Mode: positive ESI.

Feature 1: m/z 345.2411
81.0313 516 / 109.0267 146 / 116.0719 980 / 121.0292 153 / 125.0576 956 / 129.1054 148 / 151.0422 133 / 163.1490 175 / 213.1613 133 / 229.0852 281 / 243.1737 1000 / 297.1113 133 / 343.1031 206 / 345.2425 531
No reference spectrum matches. No confident formula. Elutes at 0.5 min.

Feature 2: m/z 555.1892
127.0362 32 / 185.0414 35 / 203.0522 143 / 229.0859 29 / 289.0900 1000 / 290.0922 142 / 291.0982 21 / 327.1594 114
Ion formula probably C20H36NaO16+. Estimated probability 0.78. Elutes at 0.6 min.
Peak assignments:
- 289.0900 = C10H18NaO8+
- 203.0522 = C6H12NaO6+

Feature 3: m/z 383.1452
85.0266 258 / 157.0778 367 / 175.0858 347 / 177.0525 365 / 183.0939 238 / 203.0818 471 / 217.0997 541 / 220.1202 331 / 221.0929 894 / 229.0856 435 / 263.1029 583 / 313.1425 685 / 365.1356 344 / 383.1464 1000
Ion formula C17H23N2O8+; adduct and structure open. This scan alone may not settle the call. Elutes at 0.6 min.

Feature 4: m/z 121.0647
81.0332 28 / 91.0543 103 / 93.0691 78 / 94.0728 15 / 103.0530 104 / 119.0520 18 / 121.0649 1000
Ion formula C8H9O+; adduct and structure open. Estimated probability 1.00. Elutes at 0.5 min.
Peak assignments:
- 121.0649 = precursor
- 93.0691 = C7H9+ (loss of CO)
- 91.0543 = C7H7+ (loss of CH2O)
- 81.0332 = C5H5O+ (loss of C3H4)

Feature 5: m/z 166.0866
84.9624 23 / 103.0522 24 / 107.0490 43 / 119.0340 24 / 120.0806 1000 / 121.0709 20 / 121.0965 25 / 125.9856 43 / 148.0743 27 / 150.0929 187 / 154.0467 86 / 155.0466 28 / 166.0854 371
Ion formula C9H12NO2+; adduct and structure open. This scan alone may not settle the call. Estimated probability 0.98. Elutes at 0.5 min.
Candidates, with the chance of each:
- 30% Cinnamic acid, O=C(O)C=Cc1ccccc1 as [M+NH4]+
- 11% Phenylalanine, NC(Cc1ccccc1)C(=O)O as [M+H]+
- 59% other
Peak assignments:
- 166.0854 = precursor
- 120.0806 = C8H10N+ (loss of CH2O2)
- 107.0490 = C7H7O+ (loss of C2H5NO)

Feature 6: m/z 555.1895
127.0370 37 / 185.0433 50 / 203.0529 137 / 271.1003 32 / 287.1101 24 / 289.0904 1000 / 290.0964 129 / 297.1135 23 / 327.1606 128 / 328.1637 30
Ion formula probably C20H36NaO16+. Elutes at 0.5 min.

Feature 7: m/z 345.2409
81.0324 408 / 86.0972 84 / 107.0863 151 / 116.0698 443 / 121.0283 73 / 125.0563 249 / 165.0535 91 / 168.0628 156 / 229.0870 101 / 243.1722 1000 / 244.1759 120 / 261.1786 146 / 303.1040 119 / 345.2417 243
Ion formula probably C20H34NaO3+. This scan alone may not settle the call. Elutes at 0.5 min.

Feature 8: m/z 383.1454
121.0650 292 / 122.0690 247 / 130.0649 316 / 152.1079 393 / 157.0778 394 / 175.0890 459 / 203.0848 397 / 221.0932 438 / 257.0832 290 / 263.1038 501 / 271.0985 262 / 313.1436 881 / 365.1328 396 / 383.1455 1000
Ion formula probably C17H23N2O8+. This scan alone may not settle the call. Elutes at 0.6 min.

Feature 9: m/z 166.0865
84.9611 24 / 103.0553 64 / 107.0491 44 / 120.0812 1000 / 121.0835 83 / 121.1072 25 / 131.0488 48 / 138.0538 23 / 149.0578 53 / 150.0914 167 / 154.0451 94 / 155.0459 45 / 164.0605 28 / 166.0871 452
Ion C9H12NO2+, likely [M+H]+ of C9H11NO2; structure open. This scan alone may not settle the call. Estimated probability 0.84. Elutes at 0.5 min.
Candidates, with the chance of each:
- 19% Cinnamic acid, O=C(O)C=Cc1ccccc1 as [M+NH4]+
- 10% Phenylalanine, NC(Cc1ccccc1)C(=O)O as [M+H]+
- 71% other
Peak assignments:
- 166.0871 = precursor
- 131.0488 = C9H7O+ (loss of H2O + NH3)
- 120.0812 = C8H10N+ (loss of CH2O2)
- 107.0491 = C7H7O+ (loss of C2H5NO)

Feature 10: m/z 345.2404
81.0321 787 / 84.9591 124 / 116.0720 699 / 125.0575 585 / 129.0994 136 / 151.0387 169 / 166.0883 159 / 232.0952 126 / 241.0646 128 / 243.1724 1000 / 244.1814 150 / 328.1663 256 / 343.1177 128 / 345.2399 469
Ion formula probably C20H34NaO3+. Elutes at 0.5 min.

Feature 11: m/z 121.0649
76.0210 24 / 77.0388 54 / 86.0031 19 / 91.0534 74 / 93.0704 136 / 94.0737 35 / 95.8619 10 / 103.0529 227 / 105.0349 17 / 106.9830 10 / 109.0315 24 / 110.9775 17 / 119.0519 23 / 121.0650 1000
Ion formula C8H9O+; adduct and structure open. This scan alone may not settle the call. Elutes at 0.5 min.

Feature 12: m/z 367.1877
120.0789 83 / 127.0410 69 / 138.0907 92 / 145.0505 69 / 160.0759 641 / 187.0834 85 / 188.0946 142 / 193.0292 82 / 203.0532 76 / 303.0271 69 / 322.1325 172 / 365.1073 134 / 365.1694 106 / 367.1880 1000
Ion C18H27N2O6+, likely [M+H]+ of C18H26N2O6; structure open. This scan alone may not settle the call. Estimated probability 0.84. Elutes at 0.5 min.
Candidates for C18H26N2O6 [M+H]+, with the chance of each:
- 43% CN(C)CCc1c[nH]c2ccc(OC3OC(CO)C(O)C(O)C3O)cc12
- 15% CN(C)CCc1c[nH]c2cc(OC3OC(CO)C(O)C(O)C3O)ccc12
- 42% other
Peak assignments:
- 367.1880 = precursor
- 188.0946 = C11H12N2O+•
- 160.0759 = C10H10NO+
- 138.0907 = C8H12NO+
- 127.0410 = C9H5N+•

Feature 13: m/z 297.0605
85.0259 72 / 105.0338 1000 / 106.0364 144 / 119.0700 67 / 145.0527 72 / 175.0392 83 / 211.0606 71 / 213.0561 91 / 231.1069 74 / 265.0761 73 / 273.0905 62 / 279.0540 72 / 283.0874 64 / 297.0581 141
Ion formula probably C13H13O8+. This scan alone may not settle the call. Estimated probability 0.81. Elutes at 0.5 min.
Peak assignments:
- 297.0581 = precursor
- 211.0606 = C10H11O5+ (loss of C3H2O3)
- 175.0392 = C10H7O3+ (loss of C3H6O5)
- 105.0338 = C7H5O+ (loss of C6H8O7)

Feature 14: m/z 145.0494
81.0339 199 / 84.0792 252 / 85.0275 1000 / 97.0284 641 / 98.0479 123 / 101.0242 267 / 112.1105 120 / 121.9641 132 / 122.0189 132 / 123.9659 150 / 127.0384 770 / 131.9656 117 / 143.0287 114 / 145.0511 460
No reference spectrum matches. No confident formula. Neutral losses: H2O to 127.0384, C2H4O2 to 85.0275, CH2O2 + H2O to 81.0339. By mass alone: 97.0284 C5H5O2+, 81.0339 C5H5O+. Elutes at 0.6 min.

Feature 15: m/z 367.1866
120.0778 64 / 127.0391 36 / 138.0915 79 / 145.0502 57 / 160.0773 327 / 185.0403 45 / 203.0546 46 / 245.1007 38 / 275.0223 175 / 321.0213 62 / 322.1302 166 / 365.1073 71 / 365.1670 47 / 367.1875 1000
Ion formula C18H27N2O6+; adduct and structure open. This scan alone may not settle the call. Elutes at 0.6 min.

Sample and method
Source: Citrus sinensis
Instrument: maXis 4G
Study design: Leaf tissue of sweet orange trees from orchards was profiled by untargeted metabolomics. Trees include huanglongbing (greening) affected trees and survivor trees with modest decline.
Preparation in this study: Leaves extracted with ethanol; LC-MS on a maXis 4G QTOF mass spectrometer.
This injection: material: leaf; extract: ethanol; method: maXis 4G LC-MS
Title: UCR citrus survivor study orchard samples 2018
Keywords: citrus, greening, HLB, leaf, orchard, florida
